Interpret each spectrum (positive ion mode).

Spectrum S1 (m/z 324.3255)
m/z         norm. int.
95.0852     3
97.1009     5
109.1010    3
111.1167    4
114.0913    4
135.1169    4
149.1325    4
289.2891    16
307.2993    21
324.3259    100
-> Ion C21H42NO+, likely [M+H]+ of C21H41NO; structure open. (p = 0.94). RT = 2020 s.
Peaks: 95.0852 C7H11+ | 97.1009 C7H13+ | 109.1010 C8H13+ | 111.1167 C8H15+ | 114.0913 C6H12NO+ | 135.1169 C10H15+ | 149.1325 C11H17+ | 289.2891 C21H37+ | 307.2993 C21H39O+ | 324.3259 precursor

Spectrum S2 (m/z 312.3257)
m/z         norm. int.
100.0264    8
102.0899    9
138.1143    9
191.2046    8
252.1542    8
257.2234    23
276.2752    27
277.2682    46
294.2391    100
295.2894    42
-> Composition C20H42NO+; not identified further. A better scan would help confirm this. RT = 2023 s

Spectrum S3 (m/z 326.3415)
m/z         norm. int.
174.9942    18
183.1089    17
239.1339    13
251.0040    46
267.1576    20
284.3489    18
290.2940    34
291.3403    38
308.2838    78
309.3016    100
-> Best ion formula, uncertain: C21H44NO+. Much of the strong signal is not assigned to this ion. RT = 2026 s

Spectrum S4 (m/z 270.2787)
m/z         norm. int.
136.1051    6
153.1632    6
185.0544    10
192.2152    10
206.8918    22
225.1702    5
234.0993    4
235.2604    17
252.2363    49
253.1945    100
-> Best ion formula, uncertain: C17H36NO+. Much of the strong signal is not assigned to this ion. RT = 2027 s

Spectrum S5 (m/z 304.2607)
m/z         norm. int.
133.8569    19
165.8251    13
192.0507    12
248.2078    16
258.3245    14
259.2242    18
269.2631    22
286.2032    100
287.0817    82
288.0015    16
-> Best ion formula, uncertain: C18H35NNaO+. This ion alone may not settle the call. Much of the strong signal is not assigned to this ion. RT = 2028 s

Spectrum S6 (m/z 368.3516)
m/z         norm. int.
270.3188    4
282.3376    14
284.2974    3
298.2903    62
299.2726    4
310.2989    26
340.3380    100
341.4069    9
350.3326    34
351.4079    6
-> Best ion formula, uncertain: C23H46NO2+. Much of the strong signal is not assigned to this ion. RT = 2030 s

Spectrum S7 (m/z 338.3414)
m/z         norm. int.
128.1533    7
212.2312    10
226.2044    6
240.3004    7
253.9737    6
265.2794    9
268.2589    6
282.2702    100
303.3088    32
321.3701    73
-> Best ion formula, uncertain: C22H44NO+. A better scan would help confirm this. Much of the strong signal is not assigned to this ion. RT = 2033 s

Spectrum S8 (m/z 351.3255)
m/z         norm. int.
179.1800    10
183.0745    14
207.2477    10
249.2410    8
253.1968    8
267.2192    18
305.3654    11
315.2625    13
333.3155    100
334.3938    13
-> Best ion formula, uncertain: C23H43O2+. (p = 0.80). RT = 2036 s.
Peaks: 179.1800 C13H23+ | 333.3155 C23H41O+

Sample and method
Sample origin: Homo sapiens
Instrument: LTQ Orbitrap Velos
Study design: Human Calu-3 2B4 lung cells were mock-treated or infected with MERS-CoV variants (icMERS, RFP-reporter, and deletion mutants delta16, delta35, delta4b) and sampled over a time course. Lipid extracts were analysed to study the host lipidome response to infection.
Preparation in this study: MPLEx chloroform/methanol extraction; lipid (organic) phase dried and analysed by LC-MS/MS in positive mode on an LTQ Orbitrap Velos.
Time: 18 hours
Method: lipidomics, positive mode
Material: Calu-3 2B4 cells
Treatment: MERS-CoV delta16 mutant infection
Dataset: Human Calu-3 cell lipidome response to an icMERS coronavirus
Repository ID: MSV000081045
